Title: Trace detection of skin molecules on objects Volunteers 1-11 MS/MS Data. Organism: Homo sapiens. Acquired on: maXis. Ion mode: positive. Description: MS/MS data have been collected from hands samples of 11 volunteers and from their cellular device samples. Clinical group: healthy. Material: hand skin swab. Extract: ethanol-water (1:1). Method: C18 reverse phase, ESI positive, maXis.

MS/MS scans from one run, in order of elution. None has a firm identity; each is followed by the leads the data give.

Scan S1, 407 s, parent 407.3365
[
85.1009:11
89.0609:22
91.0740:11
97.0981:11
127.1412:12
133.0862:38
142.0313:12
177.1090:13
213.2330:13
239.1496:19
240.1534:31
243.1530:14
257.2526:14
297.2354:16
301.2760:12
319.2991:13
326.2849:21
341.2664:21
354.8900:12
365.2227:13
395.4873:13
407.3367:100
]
By mass alone: 133.0862 C6H13O3+, 85.1009 C6H13+.

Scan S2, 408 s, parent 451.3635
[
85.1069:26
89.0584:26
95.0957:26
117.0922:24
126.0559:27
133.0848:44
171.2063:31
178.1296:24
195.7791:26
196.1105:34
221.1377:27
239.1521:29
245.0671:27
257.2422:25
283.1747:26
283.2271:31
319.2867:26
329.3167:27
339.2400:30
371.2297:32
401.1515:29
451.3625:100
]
Ion formula probably C24H51O7+. This scan alone may not settle the call. Some main peaks are unassigned, so the spectrum may be mixed.

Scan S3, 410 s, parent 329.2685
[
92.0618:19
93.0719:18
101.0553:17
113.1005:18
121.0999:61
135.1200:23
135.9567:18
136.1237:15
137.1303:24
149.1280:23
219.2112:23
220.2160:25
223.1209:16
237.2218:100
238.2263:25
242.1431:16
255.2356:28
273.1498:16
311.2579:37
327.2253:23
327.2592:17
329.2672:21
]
No confident match or formula.

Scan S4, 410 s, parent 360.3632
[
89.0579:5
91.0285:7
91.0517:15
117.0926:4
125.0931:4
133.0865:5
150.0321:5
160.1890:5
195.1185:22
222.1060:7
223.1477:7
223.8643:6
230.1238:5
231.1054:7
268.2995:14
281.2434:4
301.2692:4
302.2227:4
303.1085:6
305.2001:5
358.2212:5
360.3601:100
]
Composition C25H46N+; not identified further. This scan alone may not settle the call.

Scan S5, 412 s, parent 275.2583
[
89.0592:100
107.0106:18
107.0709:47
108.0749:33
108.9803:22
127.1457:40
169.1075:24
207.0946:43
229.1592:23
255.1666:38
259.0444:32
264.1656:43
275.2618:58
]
By mass alone: 107.0709 C4H11O3+, 89.0592 C4H9O2+.

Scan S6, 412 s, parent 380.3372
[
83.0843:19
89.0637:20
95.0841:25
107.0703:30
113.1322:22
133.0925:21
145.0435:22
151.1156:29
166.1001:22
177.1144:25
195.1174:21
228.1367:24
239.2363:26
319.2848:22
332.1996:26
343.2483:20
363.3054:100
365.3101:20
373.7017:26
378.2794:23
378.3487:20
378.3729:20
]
By mass alone: 113.1322 C8H17+, 107.0703 C4H11O3+.

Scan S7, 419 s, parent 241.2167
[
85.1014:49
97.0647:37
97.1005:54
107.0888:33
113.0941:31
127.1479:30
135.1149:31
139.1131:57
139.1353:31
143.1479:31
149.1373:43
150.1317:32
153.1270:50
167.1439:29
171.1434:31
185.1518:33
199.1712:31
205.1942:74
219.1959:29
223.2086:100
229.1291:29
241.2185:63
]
Losses from the precursor: 2 H2O to 205.1942, C4H8 to 185.1518. By mass alone: 167.1439 C11H19O+, 127.1479 C9H19+, 97.1005 C7H13+, 85.1014 C6H13+.

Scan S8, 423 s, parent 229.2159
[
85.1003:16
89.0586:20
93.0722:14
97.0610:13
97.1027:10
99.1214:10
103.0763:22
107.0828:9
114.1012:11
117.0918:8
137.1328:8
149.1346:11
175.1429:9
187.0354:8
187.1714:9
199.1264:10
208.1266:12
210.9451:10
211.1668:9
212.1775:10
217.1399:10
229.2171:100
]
By mass alone: 117.0918 C6H13O2+, 103.0763 C5H11O2+, 89.0586 C4H9O2+, 85.1003 C6H13+.

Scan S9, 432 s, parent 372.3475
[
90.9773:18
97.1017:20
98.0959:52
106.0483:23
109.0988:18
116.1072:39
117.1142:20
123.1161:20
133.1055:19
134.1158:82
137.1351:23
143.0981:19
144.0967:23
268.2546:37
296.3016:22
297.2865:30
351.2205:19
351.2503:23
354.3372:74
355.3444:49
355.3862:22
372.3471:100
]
Ion formula probably C22H46NO3+. This scan alone may not settle the call. Some main peaks are unassigned, so the spectrum may be mixed.

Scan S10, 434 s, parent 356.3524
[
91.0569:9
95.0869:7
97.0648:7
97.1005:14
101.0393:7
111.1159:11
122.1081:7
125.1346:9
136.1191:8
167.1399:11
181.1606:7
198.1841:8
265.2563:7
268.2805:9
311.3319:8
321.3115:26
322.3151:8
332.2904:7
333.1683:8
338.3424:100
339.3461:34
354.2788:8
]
Losses from the precursor: H2O + NH3 to 321.3115. Composition C22H46NO2+; not identified further. This scan alone may not settle the call.

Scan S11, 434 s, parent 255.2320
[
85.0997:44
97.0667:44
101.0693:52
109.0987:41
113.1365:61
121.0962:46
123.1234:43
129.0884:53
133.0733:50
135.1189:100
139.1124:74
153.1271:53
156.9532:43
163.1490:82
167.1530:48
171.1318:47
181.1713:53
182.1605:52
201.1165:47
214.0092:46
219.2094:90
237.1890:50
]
Losses from the precursor: 2 H2O to 219.2094. Ion formula probably C16H31O2+. This scan alone may not settle the call. Some main peaks are unassigned, so the spectrum may be mixed.

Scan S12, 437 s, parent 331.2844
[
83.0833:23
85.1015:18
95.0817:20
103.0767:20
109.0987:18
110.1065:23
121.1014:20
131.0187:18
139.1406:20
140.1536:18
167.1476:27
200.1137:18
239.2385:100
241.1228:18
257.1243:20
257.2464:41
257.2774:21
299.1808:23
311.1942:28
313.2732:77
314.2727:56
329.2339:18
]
Ion formula probably C19H39O4+. This scan alone may not settle the call. Some main peaks are unassigned, so the spectrum may be mixed.

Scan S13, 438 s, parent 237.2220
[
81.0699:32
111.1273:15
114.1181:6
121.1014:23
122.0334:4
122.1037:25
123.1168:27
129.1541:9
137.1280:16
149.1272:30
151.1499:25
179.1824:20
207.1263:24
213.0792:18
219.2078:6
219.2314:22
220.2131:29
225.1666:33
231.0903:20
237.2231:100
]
Ion formula probably C16H29O+. Another ion of the same compound would help confirm this. Some main peaks are unassigned, so the spectrum may be mixed.

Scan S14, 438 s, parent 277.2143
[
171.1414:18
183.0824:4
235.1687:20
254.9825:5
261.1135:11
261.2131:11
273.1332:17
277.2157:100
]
Ion formula probably C16H30NaO2+. Another ion of the same compound would help confirm this.

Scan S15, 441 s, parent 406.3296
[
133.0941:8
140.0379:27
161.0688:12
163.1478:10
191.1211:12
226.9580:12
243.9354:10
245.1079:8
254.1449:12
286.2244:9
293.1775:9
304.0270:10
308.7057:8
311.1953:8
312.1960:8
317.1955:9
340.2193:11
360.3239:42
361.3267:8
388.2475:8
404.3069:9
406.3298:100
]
Ion formula probably C23H45NNaO3+. Another ion of the same compound would help confirm this.
